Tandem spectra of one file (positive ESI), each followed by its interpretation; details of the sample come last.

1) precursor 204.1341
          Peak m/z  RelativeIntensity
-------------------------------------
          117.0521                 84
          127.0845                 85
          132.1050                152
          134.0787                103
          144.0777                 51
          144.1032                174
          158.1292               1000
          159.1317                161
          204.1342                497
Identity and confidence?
C8H18N3O3+; most likely C8H17N3O3 as [M+H]+. No structure assigned. This scan alone may not settle the call. (p = 0.77). Observed at 0.3 min.
Peak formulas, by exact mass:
  144.0777 = C5H10N3O2+
  144.1032 = C7H14NO2+
  158.1292 = C7H16N3O+
  204.1342 = precursor
Structure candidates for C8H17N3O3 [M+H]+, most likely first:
  CN=C(NC)NCCCC(O)C(=O)O (in silico): 0.13
  something else: 0.87

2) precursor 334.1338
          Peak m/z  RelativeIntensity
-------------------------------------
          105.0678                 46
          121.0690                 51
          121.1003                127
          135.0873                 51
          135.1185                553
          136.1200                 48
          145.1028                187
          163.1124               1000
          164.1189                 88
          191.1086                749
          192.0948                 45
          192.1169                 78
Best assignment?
Candidate ion formulas, none certain: C13H25N3O3PS+ (score 0.08, explains 68%). Observed at 2.9 min.

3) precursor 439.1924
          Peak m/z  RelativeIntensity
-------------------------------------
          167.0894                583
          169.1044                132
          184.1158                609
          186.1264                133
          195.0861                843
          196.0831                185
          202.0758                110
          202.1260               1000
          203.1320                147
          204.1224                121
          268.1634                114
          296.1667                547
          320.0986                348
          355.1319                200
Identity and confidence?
Unassigned. Observed at 3.5 min.

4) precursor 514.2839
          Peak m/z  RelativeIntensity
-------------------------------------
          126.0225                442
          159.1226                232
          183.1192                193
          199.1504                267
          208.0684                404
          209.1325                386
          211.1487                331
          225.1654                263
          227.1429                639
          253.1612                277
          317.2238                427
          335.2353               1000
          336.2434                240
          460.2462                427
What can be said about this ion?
The ion is C26H44NO7S+. Observed at 3.5 min.

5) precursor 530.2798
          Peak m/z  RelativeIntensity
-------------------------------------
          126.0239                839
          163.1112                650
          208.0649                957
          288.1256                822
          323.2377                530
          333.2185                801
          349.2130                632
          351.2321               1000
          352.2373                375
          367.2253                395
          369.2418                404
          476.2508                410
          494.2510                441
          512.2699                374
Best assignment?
C26H44NO8S+; most likely C26H43NO8S as [M+H]+. No structure assigned. (p = 0.82). Observed at 3.7 min.
Peak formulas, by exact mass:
  208.0649 = C7H14NO4S+
  288.1256 = C16H18NO4+
  323.2377 = C23H31O+
  351.2321 = C24H31O2+
  369.2418 = C24H33O3+
  476.2508 = C26H38NO5S+
  512.2699 = C26H42NO7S+
Structure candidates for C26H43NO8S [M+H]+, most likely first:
  CC(C=CC(=O)NCCS(=O)(=O)O)C1CCC2C3C(O)C(O)C4CC(O)CCC4(C)C3CC(O)C12C: 0.16
  something else: 0.84

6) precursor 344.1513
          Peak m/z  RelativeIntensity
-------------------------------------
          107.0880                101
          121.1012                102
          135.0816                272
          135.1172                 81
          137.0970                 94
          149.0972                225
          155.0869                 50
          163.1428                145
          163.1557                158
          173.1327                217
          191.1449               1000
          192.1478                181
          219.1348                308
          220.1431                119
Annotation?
Ion formula probably C16H26NO5S+. This scan alone may not settle the call. Observed at 3.7 min.

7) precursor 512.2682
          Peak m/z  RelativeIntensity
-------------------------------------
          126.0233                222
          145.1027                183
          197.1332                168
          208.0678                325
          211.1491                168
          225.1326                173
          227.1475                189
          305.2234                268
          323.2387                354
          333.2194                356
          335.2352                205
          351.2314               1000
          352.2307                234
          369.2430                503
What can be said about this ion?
C26H42NO7S+; most likely C26H41NO7S as [M+H]+. No structure assigned. Class: Steroids and steroid derivatives. (p = 0.77). Observed at 3.8 min.
Peak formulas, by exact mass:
  126.0233 = C2H8NO3S+
  197.1332 = C15H17+
  211.1491 = C16H19+
  225.1326 = C13H21OS+
  227.1475 = C13H23OS+
  323.2387 = C23H31O+
  351.2314 = C24H31O2+
  352.2307 = C20H34NO2S+
  369.2430 = C24H33O3+

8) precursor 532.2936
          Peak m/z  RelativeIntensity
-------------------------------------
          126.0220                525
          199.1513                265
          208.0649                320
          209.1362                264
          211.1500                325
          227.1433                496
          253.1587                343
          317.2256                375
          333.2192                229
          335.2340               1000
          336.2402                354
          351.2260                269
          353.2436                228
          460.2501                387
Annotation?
C26H46NO8S+; most likely C26H45NO8S as [M+H]+. No structure assigned. (p = 0.94). Observed at 3.8 min.
Peak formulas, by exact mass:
  126.0220 = C2H8NO3S+
  199.1513 = C12H23S+
  208.0649 = C7H14NO4S+
  209.1362 = C13H21S+
  211.1500 = C16H19+
  227.1433 = C16H19O+
  253.1587 = C18H21O+
  460.2501 = C23H40O7S+•
Structure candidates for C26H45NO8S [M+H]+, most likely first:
  CC(CCC(=O)NCCS(=O)(=O)O)C1CCC2(O)C3C(O)CC4CC(O)CC(O)C4(C)C3CCC12C: 0.04
  CC(CCC(=O)NCCS(=O)(=O)O)C1CCC2C3C(O)C(O)C4CC(O)CCC4(C)C3CC(O)C12C (in silico): 0.03
  CC(CCC(=O)NCCS(=O)(=O)O)C1CCC2C3C(O)CC4CC(O)CC(O)C4(C)C3CC(O)C12C (in silico): 0.03
  something else: 0.90

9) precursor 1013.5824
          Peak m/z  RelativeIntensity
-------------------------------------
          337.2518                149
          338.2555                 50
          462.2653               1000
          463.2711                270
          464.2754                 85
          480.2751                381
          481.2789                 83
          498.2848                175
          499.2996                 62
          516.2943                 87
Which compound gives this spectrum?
Ion formula probably C52H89N2O13S2+. This ion alone may not settle the call. (p = 0.63). Observed at 4.1 min.
Peak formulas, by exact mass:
  462.2653 = C29H36NO4+

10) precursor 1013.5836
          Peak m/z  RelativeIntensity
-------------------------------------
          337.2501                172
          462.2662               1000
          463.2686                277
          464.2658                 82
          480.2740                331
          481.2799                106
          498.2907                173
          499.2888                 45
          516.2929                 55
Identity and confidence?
Ion formula probably C52H89N2O13S2+. This ion alone may not settle the call. (p = 0.57). Observed at 4.2 min.
Peak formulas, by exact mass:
  337.2501 = C19H33N2O3+

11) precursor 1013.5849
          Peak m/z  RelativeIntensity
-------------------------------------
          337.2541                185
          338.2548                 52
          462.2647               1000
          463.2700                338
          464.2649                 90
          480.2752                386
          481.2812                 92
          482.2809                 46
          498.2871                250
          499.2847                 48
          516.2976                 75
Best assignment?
Ion formula probably C52H89N2O13S2+. This ion alone may not settle the call. (p = 0.61). Observed at 4.3 min.
Peak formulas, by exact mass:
  462.2647 = C29H36NO4+

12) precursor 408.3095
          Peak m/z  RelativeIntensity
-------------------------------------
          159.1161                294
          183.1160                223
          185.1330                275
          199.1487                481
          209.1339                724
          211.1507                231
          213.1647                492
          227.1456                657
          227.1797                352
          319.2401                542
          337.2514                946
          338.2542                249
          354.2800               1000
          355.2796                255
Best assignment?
Ion formula probably C24H42NO4+. This scan alone may not settle the call. Observed at 4.6 min.

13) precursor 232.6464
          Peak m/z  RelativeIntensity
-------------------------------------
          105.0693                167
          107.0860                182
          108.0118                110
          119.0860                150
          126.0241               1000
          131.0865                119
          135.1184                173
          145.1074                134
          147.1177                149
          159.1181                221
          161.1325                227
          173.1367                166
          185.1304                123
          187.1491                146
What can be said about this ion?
No confident match or formula. Observed at 4.7 min.

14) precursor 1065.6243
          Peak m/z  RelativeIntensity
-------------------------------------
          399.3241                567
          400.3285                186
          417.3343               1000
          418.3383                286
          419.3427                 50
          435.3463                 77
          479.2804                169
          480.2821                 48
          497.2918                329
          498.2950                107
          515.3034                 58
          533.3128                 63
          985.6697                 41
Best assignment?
The ion is C54H97O16S2+. This ion alone may not settle the call. Observed at 4.8 min.

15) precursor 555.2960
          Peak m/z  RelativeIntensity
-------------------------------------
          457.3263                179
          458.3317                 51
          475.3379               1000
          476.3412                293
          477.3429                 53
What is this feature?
The ion is C27H48NaO8S+. This scan alone may not settle the call. Observed at 4.8 min.

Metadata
Source given for the study: animalia
MS platform: maXis
Preparation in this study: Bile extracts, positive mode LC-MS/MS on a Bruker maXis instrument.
Method: positive mode LC-MS/MS, maXis
Material: bile
Study: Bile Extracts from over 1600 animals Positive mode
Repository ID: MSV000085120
